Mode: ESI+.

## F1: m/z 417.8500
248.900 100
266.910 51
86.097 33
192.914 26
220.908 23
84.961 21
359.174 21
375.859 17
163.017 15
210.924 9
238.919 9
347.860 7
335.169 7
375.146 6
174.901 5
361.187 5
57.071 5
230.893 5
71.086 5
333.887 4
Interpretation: Likely inorganic or metal-containing ion. It comes off at 7.9 min.

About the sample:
Organism: Homo sapiens
Acquired on: Q Exactive
Study design: Untargeted metabolomics of human plasma and stool samples to study the effect of sleep and circadian disruption. Runs include plasma and stool samples plus solvent blanks, methanol QC and standard mix runs.
Preparation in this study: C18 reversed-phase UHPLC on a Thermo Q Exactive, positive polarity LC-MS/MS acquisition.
Material: blood plasma
Method: C18 RP-UHPLC, positive mode, Q Exactive
Project: ONR HumanStudy
